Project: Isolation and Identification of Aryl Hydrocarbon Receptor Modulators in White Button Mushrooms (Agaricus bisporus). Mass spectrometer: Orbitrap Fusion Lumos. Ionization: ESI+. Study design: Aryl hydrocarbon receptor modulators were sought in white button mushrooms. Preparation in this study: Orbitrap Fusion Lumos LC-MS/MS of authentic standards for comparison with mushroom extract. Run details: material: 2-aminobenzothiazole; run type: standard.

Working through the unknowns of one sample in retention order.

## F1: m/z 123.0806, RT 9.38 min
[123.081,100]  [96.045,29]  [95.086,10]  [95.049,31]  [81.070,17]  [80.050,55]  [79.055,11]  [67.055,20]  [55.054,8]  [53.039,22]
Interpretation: Ion formula probably C8H11O+. This spectrum alone may not be enough to confirm it. Confidence 0.84.
Peak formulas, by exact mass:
  123.081: C8H11O+ precursor
  95.086: C7H11+ (loss of CO)
  95.049: C6H7O+ (loss of C2H4)
  81.070: C6H9+ (loss of C2H2O)
  79.055: C6H7+ (loss of C2H4O)
  67.055: C5H7+ (loss of C3H4O)
  55.054: C4H7+ (loss of C4H4O)
  53.039: C4H5+ (loss of C4H6O)

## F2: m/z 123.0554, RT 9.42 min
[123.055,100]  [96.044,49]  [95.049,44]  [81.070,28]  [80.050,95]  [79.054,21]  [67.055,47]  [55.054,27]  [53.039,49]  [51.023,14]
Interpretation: [M+H]+ of C6H6N2O, probably Nicotinamide, NC(=O)c1cccnc1. Confidence 0.88.
Peak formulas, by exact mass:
  123.055: C6H7N2O+ precursor
  96.044: C5H6NO+ (loss of HCN)
  80.050: C5H6N+ (loss of HNCO)
  67.055: C5H7+ (loss of CN2O)
  55.054: C4H7+ (loss of C2N2O)
  53.039: C4H5+ (loss of C2H2N2O)
  51.023: C4H3+ (loss of C2H4N2O)
Structure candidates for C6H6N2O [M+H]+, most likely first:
  Nicotinamide, NC(=O)c1cccnc1 88%
  something else 12%

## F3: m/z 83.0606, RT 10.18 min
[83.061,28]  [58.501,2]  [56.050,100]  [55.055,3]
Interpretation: Ion formula C4H7N2+; adduct and structure open. Another ion of the same compound would help confirm this. Confidence 0.96.
Peak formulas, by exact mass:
  83.061: C4H7N2+ precursor
  56.050: C3H6N+ (loss of HCN)

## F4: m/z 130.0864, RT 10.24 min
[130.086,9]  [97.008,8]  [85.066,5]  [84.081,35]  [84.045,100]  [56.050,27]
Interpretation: Ion C6H12NO2+, likely [M+H]+ of C6H11NO2; structure open. Confidence 0.89.
Peak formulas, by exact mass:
  130.086: C6H12NO2+ precursor
  85.066: C5H9O+ (loss of CH3NO)
  84.081: C5H10N+ (loss of CH2O2)
  84.045: C4H6NO+ (loss of C2H6O)
  56.050: C3H6N+ (loss of C3H6O2)

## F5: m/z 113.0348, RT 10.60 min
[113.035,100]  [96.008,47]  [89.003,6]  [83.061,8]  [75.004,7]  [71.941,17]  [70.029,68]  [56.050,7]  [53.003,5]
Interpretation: [M+H]+ of C4H4N2O2; best candidate, uncertain: Uracil, O=c1cc[nH]c(=O)[nH]1. Confidence 0.70.
Peak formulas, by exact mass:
  113.035: C4H5N2O2+ precursor
  96.008: C4H2NO2+ (loss of NH3)
  70.029: C3H4NO+ (loss of HNCO)
  53.003: C3HO+ (loss of CH4N2O)
Structure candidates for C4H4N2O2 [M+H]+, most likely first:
  Uracil, O=c1cc[nH]c(=O)[nH]1 70%
  4-iminooxazin-3-one, N=c1cco[nH]c1=O 4%
  something else 26%

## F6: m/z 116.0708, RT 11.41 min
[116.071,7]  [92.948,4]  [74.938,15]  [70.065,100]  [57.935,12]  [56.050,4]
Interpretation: [M+H]+ of C5H9NO2, probably Proline, O=C(O)C1CCCN1. Confidence 0.90.
Peak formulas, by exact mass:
  116.071: C5H10NO2+ precursor
  70.065: C4H8N+ pyrrolinium (proline/pyrrolidine immonium)
  56.050: C3H6N+ (loss of C2H4O2)
Structure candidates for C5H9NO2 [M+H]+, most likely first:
  Proline, O=C(O)C1CCCN1 90%
  something else 10%

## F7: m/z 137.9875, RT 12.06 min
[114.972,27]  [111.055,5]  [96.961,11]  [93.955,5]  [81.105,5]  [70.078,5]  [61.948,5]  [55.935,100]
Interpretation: Reads as inorganic or metal-containing ion. Confidence 0.80.

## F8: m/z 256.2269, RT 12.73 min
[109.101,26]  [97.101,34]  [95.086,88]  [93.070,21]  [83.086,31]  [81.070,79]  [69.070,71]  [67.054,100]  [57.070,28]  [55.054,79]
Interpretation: Ion C15H30NO2+, likely [M+NH4]+ of C15H26O2; structure open. Confidence 0.85.
Peak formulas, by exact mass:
  109.101: C8H13+ (loss of C7H17NO2)
  97.101: C7H13+ (loss of C8H17NO2)
  95.086: C7H11+ (loss of C8H19NO2)
  93.070: C7H9+ (loss of C8H21NO2)
  83.086: C6H11+ (loss of C9H19NO2)
  81.070: C6H9+ (loss of C9H21NO2)
  69.070: C5H9+ (loss of C10H21NO2)
  67.054: C5H7+ (loss of C10H23NO2)
  57.070: C4H9+ (loss of C11H21NO2)
  55.054: C4H7+

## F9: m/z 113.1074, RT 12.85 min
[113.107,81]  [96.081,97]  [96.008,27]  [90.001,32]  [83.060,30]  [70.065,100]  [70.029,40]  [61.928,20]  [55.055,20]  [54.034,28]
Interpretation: Ion C6H13N2+, likely [M+H]+ of C6H12N2; structure open. Confidence 0.85.
Peak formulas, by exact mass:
  113.107: C6H13N2+ precursor
  96.081: C6H10N+ (loss of NH3)
  83.060: C4H7N2+ (loss of C2H6)
  70.065: C4H8N+ (loss of C2H5N)
  55.055: C4H7+ (loss of C2H6N2)
  54.034: C3H4N+ (loss of C3H9N)

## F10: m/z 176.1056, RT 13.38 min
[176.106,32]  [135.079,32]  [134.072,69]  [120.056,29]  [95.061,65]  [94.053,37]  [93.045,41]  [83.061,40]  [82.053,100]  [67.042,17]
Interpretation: Low-mass fragments fit 134.072 C7H8N3+, 120.056 C6H6N3+. No formula scored well. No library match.

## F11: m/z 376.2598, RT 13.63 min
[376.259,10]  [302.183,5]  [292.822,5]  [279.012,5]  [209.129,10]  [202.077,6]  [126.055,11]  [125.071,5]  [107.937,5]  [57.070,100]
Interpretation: [M+H]+ of C21H33N3O3; a weak lead is CC(C)(C)C(=O)Nc1cc(NC(=O)C(C)(C)C)cc(NC(=O)C(C)(C)C)c1 or something close to it. Confidence 0.50.
Peak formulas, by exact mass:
  376.259: C21H34N3O3+ precursor
  209.129: C11H17N2O2+ (loss of C10H17NO)
  126.055: C6H8NO2+
  125.071: C6H9N2O+
  57.070: C4H9+
Structure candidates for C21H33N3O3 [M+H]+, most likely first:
  CC(C)(C)C(=O)Nc1cc(NC(=O)C(C)(C)C)cc(NC(=O)C(C)(C)C)c1 38%
  CC(C)CC(=O)Nc1cc(NC(=O)C(C)(C)C)cc(NC(=O)C(C)(C)C)c1 7%
  CC(C)(C)C(=O)Nc1cccc(NC(=O)C(C)(C)C)c1NC(=O)C(C)(C)C 3%
  CC(C)(C)C(=O)Nc1ccc(NC(=O)C(C)(C)C)c(NC(=O)C(C)(C)C)c1 3%
  something else 49%

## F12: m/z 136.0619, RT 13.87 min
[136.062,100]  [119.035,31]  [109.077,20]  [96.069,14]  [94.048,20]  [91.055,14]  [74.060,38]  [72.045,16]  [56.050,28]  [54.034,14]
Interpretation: Ion formula C5H6N5+; adduct and structure open.

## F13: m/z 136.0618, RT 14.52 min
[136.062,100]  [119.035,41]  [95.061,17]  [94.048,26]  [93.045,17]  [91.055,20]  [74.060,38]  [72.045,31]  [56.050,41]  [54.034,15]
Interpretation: Ion formula C5H6N5+; adduct and structure open.

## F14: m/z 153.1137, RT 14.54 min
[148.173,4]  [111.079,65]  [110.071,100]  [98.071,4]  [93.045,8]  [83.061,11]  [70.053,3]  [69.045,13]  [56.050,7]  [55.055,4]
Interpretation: Ion C7H13N4+, likely [M+H]+ of C7H12N4; structure open. Confidence 0.90.
Peak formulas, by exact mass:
  110.071: C5H8N3+ (loss of C2H5N)
  93.045: C5H5N2+ (loss of C2H8N2)
  83.061: C4H7N2+ (loss of C3H6N2)
  69.045: C3H5N2+ (loss of C4H8N2)
  56.050: C3H6N+ (loss of C4H7N3)
  55.055: C4H7+ (loss of C3H6N4)

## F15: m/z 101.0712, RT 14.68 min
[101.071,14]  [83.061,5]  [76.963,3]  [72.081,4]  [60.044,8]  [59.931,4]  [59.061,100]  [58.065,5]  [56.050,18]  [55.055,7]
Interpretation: Ion C4H9N2O+, likely [M+H]+ of C4H8N2O; structure open. Confidence 0.80.
Peak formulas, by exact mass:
  101.071: C4H9N2O+ precursor
  83.061: C4H7N2+ (loss of H2O)
  60.044: C2H6NO+ (loss of C2H3N)
  59.061: C2H7N2+ (loss of C2H2O)
  58.065: C3H8N+ (loss of HNCO)
  56.050: C3H6N+ (loss of CH3NO)
Structure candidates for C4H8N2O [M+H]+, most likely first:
  N-(1-aminoethylidene)acetamide, CC(=O)N=C(C)N 20%
  N-(methyliminomethyl)acetamide, CN=CNC(C)=O 5%
  something else 75%

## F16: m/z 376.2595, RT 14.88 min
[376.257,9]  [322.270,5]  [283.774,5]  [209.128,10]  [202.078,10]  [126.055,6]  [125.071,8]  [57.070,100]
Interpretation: [M+H]+ of C21H33N3O3; a weak lead is CC(C)(C)C(=O)Nc1cc(NC(=O)C(C)(C)C)cc(NC(=O)C(C)(C)C)c1 or something close to it. Confidence 0.50.
Peak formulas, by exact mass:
  376.257: C21H34N3O3+ precursor
  209.128: C11H17N2O2+ (loss of C10H17NO)
  202.078: C16H10+•
  126.055: C6H8NO2+
  125.071: C6H9N2O+
  57.070: C4H9+
Structure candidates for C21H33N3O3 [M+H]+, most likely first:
  CC(C)(C)C(=O)Nc1cc(NC(=O)C(C)(C)C)cc(NC(=O)C(C)(C)C)c1 38%
  CC(C)CC(=O)Nc1cc(NC(=O)C(C)(C)C)cc(NC(=O)C(C)(C)C)c1 7%
  CC(C)(C)C(=O)Nc1cccc(NC(=O)C(C)(C)C)c1NC(=O)C(C)(C)C 3%
  CC(C)(C)C(=O)Nc1ccc(NC(=O)C(C)(C)C)c(NC(=O)C(C)(C)C)c1 3%
  something else 49%

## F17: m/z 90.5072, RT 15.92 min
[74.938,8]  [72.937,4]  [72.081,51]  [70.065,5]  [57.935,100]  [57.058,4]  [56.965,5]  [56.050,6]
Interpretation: No formula scored well. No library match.

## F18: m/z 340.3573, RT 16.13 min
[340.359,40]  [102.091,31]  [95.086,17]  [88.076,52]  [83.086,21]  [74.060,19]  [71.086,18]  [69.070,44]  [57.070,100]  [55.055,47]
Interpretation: [M+H]+ of C22H45NO; a weak lead is Docosanamide, CCCCCCCCCCCCCCCCCCCCCC(N)=O or something close to it. Class: Fatty Acyls. Confidence 0.60.
Peak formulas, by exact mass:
  340.359: C22H46NO+ precursor
  102.091: C5H12NO+
  95.086: C7H11+
  88.076: C4H10NO+
  83.086: C6H11+
  74.060: C3H8NO+
  71.086: C5H11+
  69.070: C5H9+
  57.070: C4H9+
  55.055: C4H7+
Structure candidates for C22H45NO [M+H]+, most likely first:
  Docosanamide, CCCCCCCCCCCCCCCCCCCCCC(N)=O 60%
  something else 40%

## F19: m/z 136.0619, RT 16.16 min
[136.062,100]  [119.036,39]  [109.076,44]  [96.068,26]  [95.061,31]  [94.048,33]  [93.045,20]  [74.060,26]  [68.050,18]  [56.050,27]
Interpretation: Ion formula C5H6N5+; adduct and structure open.

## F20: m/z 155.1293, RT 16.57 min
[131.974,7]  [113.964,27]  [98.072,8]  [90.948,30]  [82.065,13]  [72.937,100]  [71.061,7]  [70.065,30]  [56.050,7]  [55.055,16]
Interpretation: Ion formula probably C7H15N4+. Much of the strong signal is not assigned to this ion.

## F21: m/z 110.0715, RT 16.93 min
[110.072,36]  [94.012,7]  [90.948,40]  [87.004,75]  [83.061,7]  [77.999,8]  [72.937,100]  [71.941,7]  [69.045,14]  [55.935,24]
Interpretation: Ion formula C5H8N3+; adduct and structure open. May be an in-source fragment. Much of the strong signal is not assigned to this ion.

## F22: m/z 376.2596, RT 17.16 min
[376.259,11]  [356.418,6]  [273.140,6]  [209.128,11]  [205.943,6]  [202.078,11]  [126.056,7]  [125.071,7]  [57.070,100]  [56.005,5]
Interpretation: [M+H]+ of C21H33N3O3; a weak lead is CC(C)(C)C(=O)Nc1cc(NC(=O)C(C)(C)C)cc(NC(=O)C(C)(C)C)c1 or something close to it. Confidence 0.50.
Peak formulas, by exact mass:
  376.259: C21H34N3O3+ precursor
  209.128: C11H17N2O2+ (loss of C10H17NO)
  202.078: C16H10+•
  126.056: C6H8NO2+
  125.071: C6H9N2O+
  57.070: C4H9+
Structure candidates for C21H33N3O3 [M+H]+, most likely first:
  CC(C)(C)C(=O)Nc1cc(NC(=O)C(C)(C)C)cc(NC(=O)C(C)(C)C)c1 38%
  CC(C)CC(=O)Nc1cc(NC(=O)C(C)(C)C)cc(NC(=O)C(C)(C)C)c1 7%
  CC(C)(C)C(=O)Nc1cccc(NC(=O)C(C)(C)C)c1NC(=O)C(C)(C)C 3%
  CC(C)(C)C(=O)Nc1ccc(NC(=O)C(C)(C)C)c(NC(=O)C(C)(C)C)c1 3%
  something else 49%

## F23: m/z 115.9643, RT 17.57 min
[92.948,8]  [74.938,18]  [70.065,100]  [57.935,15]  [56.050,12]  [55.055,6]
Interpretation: No formula scored well. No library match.

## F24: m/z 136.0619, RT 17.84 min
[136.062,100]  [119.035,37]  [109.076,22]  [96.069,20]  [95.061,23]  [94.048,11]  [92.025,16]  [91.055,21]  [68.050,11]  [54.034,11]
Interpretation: Ion formula C5H6N5+; adduct and structure open.

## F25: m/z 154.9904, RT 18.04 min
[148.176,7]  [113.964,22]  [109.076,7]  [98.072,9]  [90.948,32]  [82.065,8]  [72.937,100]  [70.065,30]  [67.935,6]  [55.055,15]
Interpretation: Likely iron adduct ion: FeC4H7N2O+. Confidence 0.93.

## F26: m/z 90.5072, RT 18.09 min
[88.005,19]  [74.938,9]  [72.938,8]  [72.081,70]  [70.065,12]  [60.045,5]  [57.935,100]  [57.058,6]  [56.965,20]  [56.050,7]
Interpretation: No formula scored well. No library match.

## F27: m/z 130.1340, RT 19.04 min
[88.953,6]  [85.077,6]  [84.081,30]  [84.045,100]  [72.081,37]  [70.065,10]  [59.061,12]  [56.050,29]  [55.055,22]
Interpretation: Ion C6H16N3+, likely [M+H]+ of C6H15N3; structure open. Class: Organonitrogen compounds. Confidence 0.94.
Peak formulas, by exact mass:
  85.077: C4H9N2+ (loss of C2H7N)
  84.081: C5H10N+ (loss of CH6N2)
  72.081: C4H10N+ (loss of C2H6N2)
  70.065: C4H8N+ (loss of C2H8N2)
  59.061: C2H7N2+ (loss of C4H9N)
  56.050: C3H6N+ (loss of C3H10N2)
  55.055: C4H7+ (loss of C2H9N3)

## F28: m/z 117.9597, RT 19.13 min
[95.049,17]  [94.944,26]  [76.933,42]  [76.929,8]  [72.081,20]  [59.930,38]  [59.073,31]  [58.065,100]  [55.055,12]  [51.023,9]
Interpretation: No formula scored well. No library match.

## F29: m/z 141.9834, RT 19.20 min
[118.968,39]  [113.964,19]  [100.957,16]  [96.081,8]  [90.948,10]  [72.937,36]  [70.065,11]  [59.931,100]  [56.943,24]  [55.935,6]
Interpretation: Reads as inorganic or metal-containing ion. Confidence 0.80.

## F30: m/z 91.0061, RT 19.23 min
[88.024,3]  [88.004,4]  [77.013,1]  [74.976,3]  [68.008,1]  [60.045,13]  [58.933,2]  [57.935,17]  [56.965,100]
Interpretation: Reads as inorganic or metal-containing ion. Confidence 0.65.

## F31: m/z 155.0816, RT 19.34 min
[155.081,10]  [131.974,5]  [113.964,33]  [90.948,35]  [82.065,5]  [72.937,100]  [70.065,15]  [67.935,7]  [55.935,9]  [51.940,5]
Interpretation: Ion formula probably C7H11N2O2+. Much of the strong signal is not assigned to this ion.

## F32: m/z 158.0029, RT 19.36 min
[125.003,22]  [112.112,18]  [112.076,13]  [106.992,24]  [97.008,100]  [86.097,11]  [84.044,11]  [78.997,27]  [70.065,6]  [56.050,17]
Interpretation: No formula scored well. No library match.

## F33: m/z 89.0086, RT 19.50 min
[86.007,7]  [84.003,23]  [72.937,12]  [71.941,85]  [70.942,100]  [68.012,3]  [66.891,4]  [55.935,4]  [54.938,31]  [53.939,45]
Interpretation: Reads as inorganic or metal-containing ion. Confidence 0.80.

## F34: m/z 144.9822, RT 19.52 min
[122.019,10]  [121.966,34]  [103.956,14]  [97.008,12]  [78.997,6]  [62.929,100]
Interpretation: Reads as inorganic or metal-containing ion. Confidence 0.80.

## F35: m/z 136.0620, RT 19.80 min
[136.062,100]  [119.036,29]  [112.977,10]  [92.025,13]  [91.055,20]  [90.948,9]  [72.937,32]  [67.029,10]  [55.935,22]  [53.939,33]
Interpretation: Ion formula C5H6N5+; adduct and structure open.

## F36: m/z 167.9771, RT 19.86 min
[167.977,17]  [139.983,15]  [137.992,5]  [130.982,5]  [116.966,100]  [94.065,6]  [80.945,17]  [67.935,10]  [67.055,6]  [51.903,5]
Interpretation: Reads as inorganic or metal-containing ion. Confidence 0.80.
